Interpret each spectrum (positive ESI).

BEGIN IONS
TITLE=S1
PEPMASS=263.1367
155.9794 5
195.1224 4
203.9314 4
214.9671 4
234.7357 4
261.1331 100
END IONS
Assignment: Best ion formula, uncertain: C12H20N2NaO3+. Another ion of the same compound would help confirm this. RT = 1.9 min

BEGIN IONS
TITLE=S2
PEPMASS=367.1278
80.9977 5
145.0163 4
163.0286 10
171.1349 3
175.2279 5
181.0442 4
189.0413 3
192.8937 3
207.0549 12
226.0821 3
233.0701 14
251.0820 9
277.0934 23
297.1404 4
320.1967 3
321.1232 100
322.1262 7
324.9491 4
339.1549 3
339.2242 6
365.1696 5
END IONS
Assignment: Best ion formula, uncertain: C20H19N2O5+. This scan alone may not settle the call. RT = 2.2 min.
Peaks:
- 80.9977 C4HO2+
- 207.0549 C13H7N2O+
- 233.0701 C15H9N2O+
- 251.0820 C15H11N2O2+
- 277.0934 C14H15NO5+•
- 321.1232 C19H17N2O3+

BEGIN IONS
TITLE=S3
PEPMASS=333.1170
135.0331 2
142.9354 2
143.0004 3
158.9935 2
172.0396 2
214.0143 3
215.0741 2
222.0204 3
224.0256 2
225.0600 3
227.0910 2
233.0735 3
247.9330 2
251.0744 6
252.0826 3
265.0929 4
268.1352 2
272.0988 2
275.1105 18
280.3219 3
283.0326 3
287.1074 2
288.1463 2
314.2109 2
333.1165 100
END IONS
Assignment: Best ion formula, uncertain: C12H22NaO9+. This scan alone may not settle the call. RT = 2.2 min

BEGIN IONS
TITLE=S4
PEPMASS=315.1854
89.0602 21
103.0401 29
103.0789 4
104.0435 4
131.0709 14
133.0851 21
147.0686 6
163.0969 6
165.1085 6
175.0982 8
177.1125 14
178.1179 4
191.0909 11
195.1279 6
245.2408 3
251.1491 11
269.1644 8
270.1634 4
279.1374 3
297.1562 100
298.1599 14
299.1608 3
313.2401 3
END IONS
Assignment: Likely magnesium adduct ion: MgC15H31O3S+. RT = 2.2 min

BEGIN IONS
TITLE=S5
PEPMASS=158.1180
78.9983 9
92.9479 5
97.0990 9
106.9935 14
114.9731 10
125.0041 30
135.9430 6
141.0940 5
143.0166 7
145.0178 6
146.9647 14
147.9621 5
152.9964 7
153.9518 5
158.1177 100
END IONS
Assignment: The ion is C8H16NO2+. This scan alone may not settle the call. RT = 2.3 min

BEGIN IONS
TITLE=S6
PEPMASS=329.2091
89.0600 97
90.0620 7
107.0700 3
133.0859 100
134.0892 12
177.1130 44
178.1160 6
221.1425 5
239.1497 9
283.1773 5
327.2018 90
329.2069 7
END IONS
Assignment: Fragments with one fitting formula: 133.0859 C6H13O3+, 89.0600 C4H9O2+. RT = 2.4 min

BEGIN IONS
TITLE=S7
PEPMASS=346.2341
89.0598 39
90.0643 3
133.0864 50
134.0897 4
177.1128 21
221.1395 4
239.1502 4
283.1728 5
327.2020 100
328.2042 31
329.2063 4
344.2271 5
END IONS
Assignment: Fragments with one fitting formula: 133.0864 C6H13O3+, 89.0598 C4H9O2+. RT = 2.4 min

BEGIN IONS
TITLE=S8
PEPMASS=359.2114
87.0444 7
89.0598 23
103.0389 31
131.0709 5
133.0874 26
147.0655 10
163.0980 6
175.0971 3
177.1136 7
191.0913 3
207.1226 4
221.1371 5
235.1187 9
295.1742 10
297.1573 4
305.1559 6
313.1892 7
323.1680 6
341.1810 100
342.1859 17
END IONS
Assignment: Likely magnesium adduct ion: MgC17H35O4S+. RT = 2.4 min

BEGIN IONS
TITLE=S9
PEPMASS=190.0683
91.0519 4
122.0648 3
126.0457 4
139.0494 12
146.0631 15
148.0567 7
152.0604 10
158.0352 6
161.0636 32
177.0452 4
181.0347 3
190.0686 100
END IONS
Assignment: Losses from the precursor: C2H2O to 148.0567. RT = 2.4 min

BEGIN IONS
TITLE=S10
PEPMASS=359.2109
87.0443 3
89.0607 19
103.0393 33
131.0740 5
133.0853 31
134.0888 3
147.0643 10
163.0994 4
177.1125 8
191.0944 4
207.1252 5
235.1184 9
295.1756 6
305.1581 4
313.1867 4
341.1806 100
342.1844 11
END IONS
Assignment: Likely magnesium adduct ion: MgC17H35O4S+. RT = 2.4 min

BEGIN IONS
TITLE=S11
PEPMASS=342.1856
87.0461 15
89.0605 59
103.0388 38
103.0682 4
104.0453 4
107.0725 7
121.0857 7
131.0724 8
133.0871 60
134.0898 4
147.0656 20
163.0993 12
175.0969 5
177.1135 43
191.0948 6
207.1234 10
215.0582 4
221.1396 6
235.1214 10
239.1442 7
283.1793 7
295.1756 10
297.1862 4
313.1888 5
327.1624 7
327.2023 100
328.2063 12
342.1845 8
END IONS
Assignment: Likely magnesium adduct ion: MgC18H28N3S+. RT = 2.4 min

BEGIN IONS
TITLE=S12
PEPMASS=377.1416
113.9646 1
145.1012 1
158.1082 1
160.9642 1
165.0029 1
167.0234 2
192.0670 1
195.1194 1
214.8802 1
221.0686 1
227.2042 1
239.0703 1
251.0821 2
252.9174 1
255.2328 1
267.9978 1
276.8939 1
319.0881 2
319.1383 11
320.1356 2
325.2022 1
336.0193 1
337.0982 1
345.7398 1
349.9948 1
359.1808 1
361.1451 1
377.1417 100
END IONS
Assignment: Best ion formula, uncertain: C14H26NaO10+. This scan alone may not settle the call. RT = 2.4 min

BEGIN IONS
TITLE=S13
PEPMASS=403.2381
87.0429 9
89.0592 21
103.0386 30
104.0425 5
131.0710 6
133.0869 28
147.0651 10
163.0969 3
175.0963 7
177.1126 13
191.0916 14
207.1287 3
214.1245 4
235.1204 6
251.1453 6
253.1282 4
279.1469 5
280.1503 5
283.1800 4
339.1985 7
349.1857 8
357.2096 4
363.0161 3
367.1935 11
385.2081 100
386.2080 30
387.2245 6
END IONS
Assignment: Likely magnesium adduct ion: MgC14H36N4O6Na+. RT = 2.6 min

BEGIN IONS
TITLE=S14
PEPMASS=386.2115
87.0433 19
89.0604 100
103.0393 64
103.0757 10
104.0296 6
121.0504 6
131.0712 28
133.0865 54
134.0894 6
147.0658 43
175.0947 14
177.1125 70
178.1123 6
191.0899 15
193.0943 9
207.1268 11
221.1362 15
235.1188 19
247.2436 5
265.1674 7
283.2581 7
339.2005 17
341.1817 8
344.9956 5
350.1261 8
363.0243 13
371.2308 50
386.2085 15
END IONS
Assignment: Likely magnesium adduct ion: MgC13H34N2O9+. RT = 2.6 min

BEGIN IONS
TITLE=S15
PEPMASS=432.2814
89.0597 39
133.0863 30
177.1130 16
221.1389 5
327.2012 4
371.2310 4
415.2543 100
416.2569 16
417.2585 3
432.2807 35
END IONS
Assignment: [M+NH4]+ of C18H38O10, probably Nonaethylene glycol, OCCOCCOCCOCCOCCOCCOCCOCCOCCO. RT = 2.6 min.
Chance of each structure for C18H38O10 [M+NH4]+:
- Nonaethylene glycol, OCCOCCOCCOCCOCCOCCOCCOCCOCCO, p=87%
- something else, p=13%
Peaks:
- 89.0597 C4H9O2+ from *CCOCCO
- 133.0863 C6H13O3+ from *CCOCCOCCO
- 221.1389 C10H21O5+ from *CCOCCOCCOCCOCCO
- 415.2543 C18H39O10+
- 432.2807 precursor

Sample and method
Source: Homo sapiens
Instrument: maXis impact HD
Study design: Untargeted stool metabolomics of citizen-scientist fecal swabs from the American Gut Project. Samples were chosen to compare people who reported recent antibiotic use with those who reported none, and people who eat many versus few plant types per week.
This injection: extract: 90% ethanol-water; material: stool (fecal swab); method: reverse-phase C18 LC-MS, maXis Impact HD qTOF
Study: American Gut Phase 1 - Metabolomics
Keywords: human, stool, fecal, metabolome
